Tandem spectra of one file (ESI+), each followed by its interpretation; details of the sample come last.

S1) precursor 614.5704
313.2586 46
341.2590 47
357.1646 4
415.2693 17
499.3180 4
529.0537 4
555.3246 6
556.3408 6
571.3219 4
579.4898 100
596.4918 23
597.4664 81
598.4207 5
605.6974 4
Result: Tentative composition C37H76NO5+. A better scan would help confirm this. Observed at 1456 s.

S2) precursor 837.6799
146.9817 11 C2H5NaO4P+
614.6234 2
632.6343 3
654.6152 100
778.6080 40 C44H86NNaO6P+
837.6725 4 precursor
Result: Probably SM 42:1;O2, C47H95N2O6P, as [M+Na]+. Observed at 1458 s.

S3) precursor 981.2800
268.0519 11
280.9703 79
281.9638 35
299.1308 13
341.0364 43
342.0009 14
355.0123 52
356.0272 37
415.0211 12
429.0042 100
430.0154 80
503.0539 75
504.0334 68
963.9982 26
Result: Reads as siloxane background ion. A better scan would help confirm this. Observed at 1475 s.

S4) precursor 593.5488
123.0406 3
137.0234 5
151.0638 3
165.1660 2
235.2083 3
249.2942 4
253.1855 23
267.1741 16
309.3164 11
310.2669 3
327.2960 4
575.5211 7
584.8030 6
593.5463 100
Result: Tentative composition C38H73O4+. Observed at 1476 s.

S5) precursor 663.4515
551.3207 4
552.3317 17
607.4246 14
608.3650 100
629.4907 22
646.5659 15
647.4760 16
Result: Ion formula C42H64O4P+; adduct and structure open. A better scan would help confirm this. Much of the strong signal is not assigned to this ion. Observed at 1494 s.

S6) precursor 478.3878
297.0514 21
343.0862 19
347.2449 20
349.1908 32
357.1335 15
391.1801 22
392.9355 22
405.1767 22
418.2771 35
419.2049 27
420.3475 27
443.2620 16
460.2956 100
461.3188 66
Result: Tentative composition C29H52NO4+. Much of the strong signal is not assigned to this ion. Observed at 1495 s.

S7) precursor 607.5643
95.0853 30 C7H11+
96.0886 2
97.1009 17 C7H13+
109.1010 23 C8H13+
111.1167 10 C8H15+
123.1167 15 C9H15+
125.1324 3 C9H17+
137.1324 8 C10H17+
151.1481 3 C11H19+
165.1637 2 C12H21+
249.2577 5 C18H33+
267.2681 16 C18H35O+
268.2718 2
607.5657 100 precursor
Result: Ion formula C39H75O4+; adduct and structure open. Observed at 1495 s.

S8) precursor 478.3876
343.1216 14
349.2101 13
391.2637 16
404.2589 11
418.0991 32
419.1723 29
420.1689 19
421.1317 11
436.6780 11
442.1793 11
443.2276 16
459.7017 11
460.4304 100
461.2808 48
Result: Tentative composition C29H52NO4+. Much of the strong signal is not assigned to this ion. Observed at 1532 s.

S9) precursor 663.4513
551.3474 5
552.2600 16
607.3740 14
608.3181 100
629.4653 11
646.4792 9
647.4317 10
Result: Ion formula C42H64O4P+; adduct and structure open. A better scan would help confirm this. Much of the strong signal is not assigned to this ion. Observed at 1536 s.

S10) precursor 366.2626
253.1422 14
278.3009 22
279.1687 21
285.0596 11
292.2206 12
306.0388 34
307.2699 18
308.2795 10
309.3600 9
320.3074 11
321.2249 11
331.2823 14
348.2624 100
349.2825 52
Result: Tentative composition C21H36NO4+. Much of the strong signal is not assigned to this ion. Observed at 1538 s.

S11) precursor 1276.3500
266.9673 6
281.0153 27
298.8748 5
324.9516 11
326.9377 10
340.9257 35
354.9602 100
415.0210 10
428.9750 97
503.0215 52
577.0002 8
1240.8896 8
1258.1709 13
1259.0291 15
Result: Reads as siloxane background ion. A better scan would help confirm this. Observed at 1567 s.

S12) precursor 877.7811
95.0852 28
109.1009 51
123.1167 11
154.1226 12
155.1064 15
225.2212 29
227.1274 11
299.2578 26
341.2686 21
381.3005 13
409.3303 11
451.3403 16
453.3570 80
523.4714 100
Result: Fragments with one fitting formula: 155.1064 C9H15O2+, 154.1226 C9H16NO+, 123.1167 C9H15+, 109.1009 C8H13+, 95.0852 C7H11+. Observed at 1571 s.

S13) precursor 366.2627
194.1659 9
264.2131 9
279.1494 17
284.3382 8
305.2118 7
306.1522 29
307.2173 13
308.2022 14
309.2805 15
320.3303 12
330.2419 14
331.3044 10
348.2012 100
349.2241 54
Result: Tentative composition C21H36NO4+. Much of the strong signal is not assigned to this ion. Observed at 1579 s.

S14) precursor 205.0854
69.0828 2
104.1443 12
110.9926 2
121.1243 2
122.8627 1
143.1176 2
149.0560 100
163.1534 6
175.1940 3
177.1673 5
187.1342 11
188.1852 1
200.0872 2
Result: Tentative composition C12H13O3+. A better scan would help confirm this. Much of the strong signal is not assigned to this ion. Observed at 1584 s.

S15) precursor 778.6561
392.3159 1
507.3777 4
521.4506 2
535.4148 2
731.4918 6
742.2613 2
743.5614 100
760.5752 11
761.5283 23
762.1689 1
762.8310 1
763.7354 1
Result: Tentative composition C47H88NO7+. A better scan would help confirm this. Much of the strong signal is not assigned to this ion. Observed at 1589 s.

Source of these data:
Source: Homo sapiens
Acquired on: LTQ Velos ETD
Clinical group: undiagnosed disease patient or relative
Method: LC-MS/MS lipidomics, positive mode
Material: cerebrospinal fluid
Title: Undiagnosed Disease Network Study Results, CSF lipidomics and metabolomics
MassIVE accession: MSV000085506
